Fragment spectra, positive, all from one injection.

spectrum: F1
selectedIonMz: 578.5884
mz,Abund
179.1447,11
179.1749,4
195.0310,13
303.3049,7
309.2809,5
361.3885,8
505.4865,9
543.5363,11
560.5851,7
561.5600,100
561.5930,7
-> Candidate ion formulas, none certain: C38H76NO2+ (score 0.63, explains 66%). Under C38H76NO2+: peaks explained: 561.5600 C38H73O2+, 309.2809 C20H37O2+, 303.3049 C22H39+. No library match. Eluted at 8.7 min.

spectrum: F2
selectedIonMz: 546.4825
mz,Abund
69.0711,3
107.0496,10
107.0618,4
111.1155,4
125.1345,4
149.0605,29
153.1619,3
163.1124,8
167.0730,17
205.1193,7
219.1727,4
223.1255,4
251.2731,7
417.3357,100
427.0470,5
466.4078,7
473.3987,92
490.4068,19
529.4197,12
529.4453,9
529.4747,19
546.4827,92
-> Small ions: 163.1124 C11H15O+, 107.0496 C7H7O+. No formula scored well. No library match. Eluted at 7.9 min.

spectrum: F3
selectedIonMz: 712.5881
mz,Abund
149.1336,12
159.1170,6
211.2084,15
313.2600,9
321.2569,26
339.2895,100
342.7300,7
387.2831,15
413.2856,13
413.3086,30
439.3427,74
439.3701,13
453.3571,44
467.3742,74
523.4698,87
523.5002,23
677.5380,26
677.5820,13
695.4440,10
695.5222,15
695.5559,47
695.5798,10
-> Best ion formula, uncertain: C45H78NO5+. Eluted at 8.0 min.
Peaks: 523.4698: C33H63O4+ (C12H15NO lost); 467.3742: C28H51O5+; 453.3571: C27H49O5+; 439.3427: C26H47O5+; 339.2895: C21H39O3+; 321.2569: C24H33+; 159.1170: C12H15+

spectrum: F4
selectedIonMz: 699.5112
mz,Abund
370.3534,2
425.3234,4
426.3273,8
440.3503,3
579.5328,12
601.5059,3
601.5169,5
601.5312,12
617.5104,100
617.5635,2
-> Likely inorganic or metal-containing ion. Confidence 0.80. Eluted at 8.1 min.

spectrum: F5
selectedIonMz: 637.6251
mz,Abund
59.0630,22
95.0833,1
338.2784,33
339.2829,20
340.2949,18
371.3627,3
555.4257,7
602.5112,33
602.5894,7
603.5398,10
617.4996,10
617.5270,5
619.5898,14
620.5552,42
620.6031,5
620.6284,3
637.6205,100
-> Neutral losses: NH3 to 620.6031, H2O + NH3 to 602.5894. No formula scored well. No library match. Eluted at 8.1 min.

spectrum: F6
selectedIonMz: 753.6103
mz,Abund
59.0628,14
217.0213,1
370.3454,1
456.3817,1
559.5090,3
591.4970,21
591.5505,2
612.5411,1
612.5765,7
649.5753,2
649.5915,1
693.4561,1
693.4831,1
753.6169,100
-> Best ion formula, uncertain: C47H81N2O5+. This ion alone may not settle the call. Confidence 0.64. Eluted at 7.9 min.
Peaks: 753.6169: precursor; 649.5753: C41H77O5+ (C6H4N2 lost); 591.5505: C42H71O+ (C5H10N2O4 lost); 591.4970: C37H67O5+ (C10H14N2 lost); 559.5090: C37H67O3+ (C10H14N2O2 lost); 370.3454: C26H44N+

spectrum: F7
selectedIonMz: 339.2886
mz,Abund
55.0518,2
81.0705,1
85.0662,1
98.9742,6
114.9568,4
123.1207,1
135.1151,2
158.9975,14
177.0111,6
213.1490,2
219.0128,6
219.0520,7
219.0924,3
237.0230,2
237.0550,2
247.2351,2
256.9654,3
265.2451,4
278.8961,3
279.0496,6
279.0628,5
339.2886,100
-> Best ion formula, uncertain: C21H39O3+. Eluted at 8.5 min.

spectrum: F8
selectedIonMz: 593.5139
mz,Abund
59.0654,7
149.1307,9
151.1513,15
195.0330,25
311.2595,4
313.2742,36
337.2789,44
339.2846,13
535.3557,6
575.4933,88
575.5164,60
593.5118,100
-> Ion formula C37H69O5+; adduct and structure open. This scan alone may not settle the call. Some main peaks are unassigned, so the spectrum may be mixed. Eluted at 7.7 min.

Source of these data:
Source: Mus musculus
Health: diabetic
Material: Plasma
Method: positive ion mode
Genotype: db/db diabetic
Dataset: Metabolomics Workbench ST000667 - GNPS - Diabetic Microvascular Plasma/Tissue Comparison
Tags: Metabolomics Workbench, ST000667, MS analysis
